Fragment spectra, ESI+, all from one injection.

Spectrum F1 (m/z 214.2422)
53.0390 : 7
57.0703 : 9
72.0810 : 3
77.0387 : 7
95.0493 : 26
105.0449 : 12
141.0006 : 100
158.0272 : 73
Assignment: Not annotated. The spectrum may be mixed. Retention 5.6 min. Collision energy 30.

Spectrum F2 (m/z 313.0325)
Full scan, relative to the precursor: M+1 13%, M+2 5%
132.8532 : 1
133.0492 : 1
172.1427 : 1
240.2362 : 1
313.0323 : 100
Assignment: Ion formula C11H14KO8+; adduct and structure open. This ion alone may not settle the call. Retention 5.6 min. Collision energy 30.

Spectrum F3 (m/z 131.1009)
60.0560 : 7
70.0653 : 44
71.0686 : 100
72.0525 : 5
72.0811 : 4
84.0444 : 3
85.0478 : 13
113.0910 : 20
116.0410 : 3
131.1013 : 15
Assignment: Ion formula C5H12N3O+; adduct and structure open. What was isolated is the M+1 isotope of that ion. Retention 5.6 min. Collision energy 30.

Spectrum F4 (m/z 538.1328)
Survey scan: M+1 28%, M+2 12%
200.0085 : 7
217.0111 : 55 (C6H10KO6+)
273.0020 : 3
361.0536 : 16 (C12H18KO10+ loss of C10H11NO2)
377.0485 : 34 (C12H18KO11+ loss of C10H11NO)
378.0561 : 100
507.1180 : 7
508.1241 : 3
538.1326 : 51 (C22H29KNO12+ (precursor))
Assignment: [M+K]+ of C22H29NO12; a weak lead is O=C(O)Cc1cn(C2OC(CO)C(O)C(O)C2OC2OC(CO)C(O)C(O)C2O)c2ccccc12 or something close to it. This ion alone may not settle the call. Retention 5.6 min. Collision energy 30.

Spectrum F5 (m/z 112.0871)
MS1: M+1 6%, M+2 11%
69.0449 : 14 (C3H5N2+ loss of C2H5N)
70.0653 : 100 (C4H8N+ loss of CH2N2)
94.0399 : 5
95.0240 : 37
112.0868 : 6 (C5H10N3+ (precursor))
Assignment: C5H10N3+; most likely C5H9N3 as [M+H]+. No structure assigned. Retention 5.6 min. Collision energy 30.
Structure candidates for C5H9N3 [M+H]+, most likely first: 2,5-dihydropyrrole-1-carboximidamide, N=C(N)N1CC=CC1 9% | 6-methyl-4,5-dihydropyrimidin-2-amine, CC1=NC(N)=NCC1 7% | not listed 84%

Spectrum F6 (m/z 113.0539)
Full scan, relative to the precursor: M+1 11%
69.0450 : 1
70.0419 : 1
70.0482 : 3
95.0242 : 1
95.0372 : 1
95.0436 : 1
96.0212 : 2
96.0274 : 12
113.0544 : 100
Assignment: Ion formula C4H6N3O+; adduct and structure open. What was isolated is the M+1 isotope of that ion. Retention 5.7 min. Collision energy 30.

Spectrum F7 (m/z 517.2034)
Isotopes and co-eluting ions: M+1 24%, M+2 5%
85.0285 : 7 (C4H5O2+)
130.0653 : 100 (C9H8N+)
146.0602 : 8 (C9H8NO+)
160.0758 : 11 (C10H10NO+)
174.0552 : 6 (C10H8NO2+)
242.0815 : 4 (C14H12NO3+)
306.0972 : 9 (C15H16NO6+)
307.1053 : 37 (C15H17NO6+•)
338.1236 : 25 (C16H20NO7+ loss of C6H13NO5)
469.1584 : 8
Assignment: [M+NH4]+ of C22H29NO12; a weak lead is O=C(O)Cc1cn(C2OC(CO)C(O)C(O)C2OC2OC(CO)C(O)C(O)C2O)c2ccccc12 or something close to it. Retention 5.7 min. Collision energy 30.

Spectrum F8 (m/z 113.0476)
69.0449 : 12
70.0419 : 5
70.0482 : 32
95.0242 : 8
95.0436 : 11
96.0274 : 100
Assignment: Low-mass fragments fit 69.0449 C3H5N2+. The spectrum may be mixed. Retention 5.7 min. Collision energy 30.

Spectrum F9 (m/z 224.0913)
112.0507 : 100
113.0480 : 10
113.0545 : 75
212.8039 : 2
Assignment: Best ion formula, uncertain: C11H14NO4+. This ion alone may not settle the call. The spectrum may be mixed. Retention 5.7 min. Collision energy 30.

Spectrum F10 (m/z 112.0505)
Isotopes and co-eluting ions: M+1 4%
69.0449 : 4 (C3H5N2+ loss of HNCO)
94.0401 : 2 (C4H4N3+ loss of H2O)
95.0241 : 12 (C4H3N2O+ loss of NH3)
112.0506 : 100 (C4H6N3O+ (precursor))
Assignment: Likely Cytosine, N=c1ccnc(O)[nH]1 (C4H5N3O, [M+H]+). Class: Diazines. Retention 5.7 min. Collision energy 30.
Structure candidates for C4H5N3O [M+H]+, most likely first: Cytosine, N=c1ccnc(O)[nH]1 90% | not listed 10%

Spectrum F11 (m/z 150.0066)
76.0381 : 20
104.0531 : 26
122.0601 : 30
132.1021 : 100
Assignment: Best ion formula, uncertain: C4H5KN3O+. This ion alone may not settle the call. Retention 5.7 min. Collision energy 30.

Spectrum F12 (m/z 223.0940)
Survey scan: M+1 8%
112.0507 : 100 (C4H6N3O+ loss of C4H5N3O)
Assignment: Ion formula C8H11N6O2+; adduct and structure open. This scan alone may not settle the call. Retention 5.7 min. Collision energy 30.

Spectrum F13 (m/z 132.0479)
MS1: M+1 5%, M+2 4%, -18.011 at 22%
55.0546 : 10 (C4H7+ loss of CH3NOS)
71.9904 : 34 (C2H2NS+ loss of C3H8O)
86.0060 : 1
132.0479 : 100 (C5H10NOS+ (precursor))
Assignment: C5H10NOS+; most likely C5H9NOS as [M+H]+. No structure assigned. Class: Isothiocyanates. Retention 5.7 min. Collision energy 30.
Structure candidates for C5H9NOS [M+H]+, most likely first: 4-isothiocyanatobutan-1-ol, OCCCCN=C=S 15% | 4-isothiocyanatobutan-2-ol, CC(O)CCN=C=S (in silico) 4% | not listed 81%

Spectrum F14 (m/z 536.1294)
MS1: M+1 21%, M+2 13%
82.0652 : 7 (C5H8N+)
85.0285 : 16 (C4H5O2+)
87.0264 : 10 (C4H7S+)
97.0286 : 5 (C5H5O2+)
127.0391 : 6 (C6H7O3+)
128.0529 : 14 (C6H10NS+)
130.0686 : 19 (C6H12NS+)
132.0478 : 100 (C5H10NOS+)
145.0496 : 7 (C6H9O4+)
178.0356 : 5
Assignment: Best ion formula, uncertain: C18H34NO11S3+. Class: Organooxygen compounds. Retention 5.7 min. Collision energy 30.

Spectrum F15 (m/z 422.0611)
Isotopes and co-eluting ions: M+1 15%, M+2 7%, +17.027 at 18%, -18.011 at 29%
82.0652 : 30 (C5H8N+)
85.0286 : 39 (C4H5O2+)
87.0265 : 31 (C4H7S+)
105.0337 : 47 (C7H5O+)
123.0441 : 31 (C7H7O2+)
132.0479 : 100 (C5H10NOS+)
147.0440 : 43 (C9H7O2+)
179.0705 : 47 (C10H11O3+)
180.0513 : 79
243.0867 : 38
Assignment: [M+H]+ of C12H23NO9S3; best candidate, uncertain: 4-Methylthiobutyl glucosinolate, CSCCCCC(=NOS(=O)(=O)O)SC1OC(CO)C(O)C(O)C1O. Class: Organooxygen compounds. Retention 5.7 min. Collision energy 30.
Structure candidates for C12H23NO9S3 [M+H]+, most likely first: 4-Methylthiobutyl glucosinolate, CSCCCCC(=NOS(=O)(=O)O)SC1OC(CO)C(O)C(O)C1O 61% | not listed 39%

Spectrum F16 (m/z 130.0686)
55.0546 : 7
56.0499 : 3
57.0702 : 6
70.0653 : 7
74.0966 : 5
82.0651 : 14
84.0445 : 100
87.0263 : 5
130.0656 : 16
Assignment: Ion formula C6H12NS+; adduct and structure open. Some main peaks are unassigned, so the spectrum may be mixed. The spectrum may be mixed. Retention 5.8 min. Collision energy 30.

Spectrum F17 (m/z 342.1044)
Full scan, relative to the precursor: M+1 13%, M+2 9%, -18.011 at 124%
80.0497 : 8 (C5H6N+)
82.0652 : 21 (C5H8N+)
85.0285 : 27 (C4H5O2+)
87.0264 : 32 (C4H7S+)
114.0373 : 21 (C5H8NS+)
127.0393 : 8 (C6H7O3+)
132.0479 : 100 (C5H10NOS+)
145.0493 : 9 (C6H9O4+ loss of C6H15NO2S2)
162.0407 : 12 (C6H12NS2+ loss of C6H12O6)
180.0513 : 47 (C6H14NOS2+ loss of C6H10O5)
Assignment: [M+H]+ of C12H23NO6S2; best candidate, uncertain: 4-(methylthio)butyldesulfoglucosinolate, CSCCCCC(=NO)SC1OC(CO)C(O)C(O)C1O. Class: Organooxygen compounds. Retention 5.8 min. Collision energy 30.
Structure candidates for C12H23NO6S2 [M+H]+, most likely first: 4-(methylthio)butyldesulfoglucosinolate, CSCCCCC(=NO)SC1OC(CO)C(O)C(O)C1O 67% | not listed 33%

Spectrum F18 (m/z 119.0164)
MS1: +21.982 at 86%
55.0182 : 100 (C3H3O+ loss of CH4OS)
91.0545 : 7
119.0162 : 11 (C4H7O2S+ (precursor))
Assignment: Best ion formula, uncertain: C4H7O2S+. Retention 5.8 min. Collision energy 30.
Structure candidates for C4H6O2S [M+H]+, most likely first: methylsulfanyl prop-2-enoate, C=CC(=O)OSC 27% | sulfanylmethyl prop-2-enoate, C=CC(=O)OCS 11% | not listed 62%

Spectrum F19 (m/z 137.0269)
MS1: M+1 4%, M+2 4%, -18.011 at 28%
55.0183 : 100 (C3H3O+ loss of CH6O2S)
65.0058 : 54 (CH5OS+ loss of C3H4O2)
73.0286 : 88 (C3H5O2+ loss of CH4OS)
119.0161 : 29 (C4H7O2S+ loss of H2O)
137.0253 : 4 (C4H9O3S+ (precursor))
Assignment: Likely 3-methylsulfinylpropanoic acid, C[S+]([O-])CCC(=O)O (C4H8O3S, [M+H]+). Class: Sulfoxides. Retention 5.8 min. Collision energy 30.
Structure candidates for C4H8O3S [M+H]+, most likely first: 3-methylsulfinylpropanoic acid, C[S+]([O-])CCC(=O)O 72% | not listed 28%

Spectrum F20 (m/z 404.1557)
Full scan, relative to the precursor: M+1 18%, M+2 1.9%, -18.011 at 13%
85.0286 : 10 (C4H5O2+)
97.0286 : 2
127.0391 : 3
145.0497 : 5 (C6H9O4+)
147.0442 : 3
175.0393 : 20 (C10H7O3+)
180.0869 : 4
207.0655 : 100 (C11H11O4+ loss of C6H15NO6)
225.0760 : 41 (C11H13O5+ loss of C6H13NO5)
Assignment: [M+NH4]+ of C17H22O10; a weak lead is Sinapic acid O-glucoside, COc1cc(C=CC(=O)O)cc(OC)c1OC1OC(CO)C(O)C(O)C1O or something close to it. Class: Organooxygen compounds. Retention 5.8 min. Collision energy 30.
Structure candidates for C17H22O10 [M+NH4]+, most likely first: Sinapic acid O-glucoside, COc1cc(C=CC(=O)O)cc(OC)c1OC1OC(CO)C(O)C(O)C1O 26% | Sinapoylhexoside, COc1cc(C=CC(=O)OC2OC(CO)C(O)C(O)C2O)cc(OC)c1O 26% | not listed 48%

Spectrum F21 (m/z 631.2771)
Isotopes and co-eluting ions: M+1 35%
166.0864 : 66 (C9H12NO2+)
297.1237 : 41 (C17H17N2O3+)
299.1394 : 81 (C17H19N2O3+)
315.1340 : 53 (C17H19N2O4+)
337.1185 : 56 (C19H17N2O4+)
449.1949 : 27 (C25H27N3O5+•)
450.2028 : 26 (C25H28N3O5+ loss of C9H11NO3)
464.2184 : 100 (C26H30N3O5+ loss of C8H9NO3)
490.1977 : 43 (C27H28N3O6+ loss of C7H11NO2)
613.2662 : 68 (C34H37N4O7+ loss of H2O)
Assignment: [M+H]+ of C34H38N4O8; a weak lead is Brassica napus non-fluorescent chlorophyll catabolite 3, C=CC1=C(C)C(Cc2[nH]c(C3c4[nH]c(Cc5[nH]c(C=O)c(C)c5CCO)c(C)c4C(=O)C3C(=O)O)c(CCC(=O)O)c2C)NC1=O or something close to it. Class: Tetrapyrroles and derivatives. Retention 5.8 min. Collision energy 30.
Structure candidates for C34H38N4O8 [M+H]+, most likely first: Brassica napus non-fluorescent chlorophyll catabolite 3, C=CC1=C(C)C(Cc2[nH]c(C3c4[nH]c(Cc5[nH]c(C=O)c(C)c5CCO)c(C)c4C(=O)C3C(=O)O)c(CCC(=O)O)c2C)NC1=O 42% | not listed 58%

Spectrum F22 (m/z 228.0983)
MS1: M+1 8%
112.0507 : 100 (C4H6N3O+ from *n1ccc(=N)nc1O)
117.0549 : 2
Assignment: Likely Deoxycytidine, N=c1ccn(C2CC(O)C(CO)O2)c(O)n1 (C9H13N3O4, [M+H]+). Retention 5.8 min. Collision energy 30.
Structure candidates for C9H13N3O4 [M+H]+, most likely first: Deoxycytidine, N=c1ccn(C2CC(O)C(CO)O2)c(O)n1 78% | not listed 22%

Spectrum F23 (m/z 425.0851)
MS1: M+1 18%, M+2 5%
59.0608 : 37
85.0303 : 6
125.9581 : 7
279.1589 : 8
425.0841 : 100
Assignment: Ion formula C17H22KO10+; adduct and structure open. This ion alone may not settle the call. Retention 5.8 min. Collision energy 30.

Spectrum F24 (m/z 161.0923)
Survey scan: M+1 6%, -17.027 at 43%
84.0445 : 84 (C4H6NO+ loss of C2H7NO2)
101.0710 : 5 (C4H9N2O+ loss of C2H4O2)
116.0708 : 11 (C5H10NO2+ loss of CH3NO)
144.0657 : 100 (C6H10NO3+ loss of NH3)
161.0909 : 6 (C6H13N2O3+ (precursor))
Assignment: [M+H]+ of C6H12N2O3; best candidate, uncertain: Methyl 2,5-diamino-5-oxopentanoate, COC(=O)C(N)CCC(N)=O. Class: Carboxylic acids and derivatives. Retention 5.8 min. Collision energy 30.
Structure candidates for C6H12N2O3 [M+H]+, most likely first: Methyl 2,5-diamino-5-oxopentanoate, COC(=O)C(N)CCC(N)=O 64% | not listed 36%

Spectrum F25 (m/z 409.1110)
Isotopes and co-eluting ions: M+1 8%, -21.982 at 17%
59.0603 : 1
185.0426 : 8 (C6H10NaO5+)
246.0507 : 3 (C11H11NaO5+•)
247.0581 : 6 (C11H12NaO5+ loss of C6H10O5)
388.7798 : 1
409.1109 : 100 (C17H22NaO10+ (precursor))
Assignment: [M+Na]+ of C17H22O10; a weak lead is Sinapic acid O-glucoside, COc1cc(C=CC(=O)O)cc(OC)c1OC1OC(CO)C(O)C(O)C1O or something close to it. Class: Organooxygen compounds. Retention 5.9 min. Collision energy 30.
Structure candidates for C17H22O10 [M+Na]+, most likely first: Sinapic acid O-glucoside, COc1cc(C=CC(=O)O)cc(OC)c1OC1OC(CO)C(O)C(O)C1O 29% | Sinapoylhexoside, COc1cc(C=CC(=O)OC2OC(CO)C(O)C(O)C2O)cc(OC)c1O 3% | not listed 68%

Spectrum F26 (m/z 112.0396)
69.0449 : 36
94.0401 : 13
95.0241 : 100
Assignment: Best ion formula, uncertain: C5H6NO2+. The spectrum may be mixed. Retention 5.9 min. Collision energy 30.

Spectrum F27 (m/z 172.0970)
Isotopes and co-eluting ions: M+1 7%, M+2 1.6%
70.0653 : 4 (C4H8N+ loss of C4H6O3)
112.0870 : 3
126.0914 : 100 (C7H12NO+ loss of CH2O2)
172.0970 : 25 (C8H14NO3+ (precursor))
Assignment: C8H14NO3+; most likely C8H13NO3 as [M+H]+. No structure assigned. Retention 5.9 min. Collision energy 30.

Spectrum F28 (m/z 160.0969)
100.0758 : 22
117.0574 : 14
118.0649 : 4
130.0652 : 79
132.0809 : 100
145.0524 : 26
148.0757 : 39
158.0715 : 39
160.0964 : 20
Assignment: Ion formula C7H14NO3+; adduct and structure open. This scan alone may not settle the call. The spectrum may be mixed. Retention 6.0 min. Collision energy 30.

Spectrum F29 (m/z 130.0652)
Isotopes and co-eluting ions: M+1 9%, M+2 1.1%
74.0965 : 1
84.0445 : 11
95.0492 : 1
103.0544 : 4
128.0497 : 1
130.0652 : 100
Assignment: Best ion formula, uncertain: C9H8N+. Retention 6.0 min. Collision energy 30.

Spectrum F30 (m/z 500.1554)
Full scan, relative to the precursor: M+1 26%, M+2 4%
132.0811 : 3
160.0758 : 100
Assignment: Formula candidates: C25H26NO10+ 0.88; C17H30N3O12S+ 0.10. Retention 6.0 min. Collision energy 30.

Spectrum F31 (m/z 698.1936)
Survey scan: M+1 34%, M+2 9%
175.0392 : 13 (C10H7O3+)
207.0654 : 100 (C11H11O4+)
Assignment: C30H36NO18+; most likely C30H32O18 as [M+NH4]+. No structure assigned. Retention 6.0 min. Collision energy 30.

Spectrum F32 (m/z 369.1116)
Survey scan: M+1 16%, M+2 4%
85.0285 : 12 (C4H5O2+)
97.0285 : 3
130.0652 : 78 (C9H8N+ indolylmethyl (quinolinium))
156.0681 : 5
162.0373 : 9 (C9H8NS+)
173.0296 : 4
174.0373 : 27 (C10H8NS+ loss of C6H13NO6)
189.0481 : 6 (C10H9N2S+ loss of C6H12O6)
190.0560 : 10 (C10H10N2S+•)
207.0589 : 100 (C10H11N2OS+ from *SC(Cc1c[nH]c2ccccc12)=NO)
Assignment: Likely 3-Indolylmethyldesulfoglucosinolate, OCC1OC(SC(Cc2c[nH]c3ccccc23)=NO)C(O)C(O)C1O (C16H20N2O6S, [M+H]+). Retention 6.0 min. Collision energy 30.
Structure candidates for C16H20N2O6S [M+H]+, most likely first: 3-Indolylmethyldesulfoglucosinolate, OCC1OC(SC(Cc2c[nH]c3ccccc23)=NO)C(O)C(O)C1O 78% | not listed 22%

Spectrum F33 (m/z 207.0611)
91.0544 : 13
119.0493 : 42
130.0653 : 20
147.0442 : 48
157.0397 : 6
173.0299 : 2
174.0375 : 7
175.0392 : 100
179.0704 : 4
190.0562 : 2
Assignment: Low-mass fragments fit 91.0544 C7H7+. The spectrum may be mixed. Retention 6.0 min. Collision energy 30.

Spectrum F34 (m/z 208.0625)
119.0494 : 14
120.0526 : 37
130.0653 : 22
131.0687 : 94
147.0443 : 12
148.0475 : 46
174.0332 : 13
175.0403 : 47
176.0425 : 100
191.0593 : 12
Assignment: Best ion formula, uncertain: C10H11N2OS+. What was isolated is the M+1 isotope of that ion. The spectrum may be mixed. Retention 6.0 min. Collision energy 30.

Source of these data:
Organism or sample type: Arabidopsis thaliana
Instrument: Thermo Q Exactive HF hybrid Orbitrap
Material: plant tissue
Method: HILIC amide, positive mode
Dataset: Arabidopsis Nit1 knockout metabolomics
Repository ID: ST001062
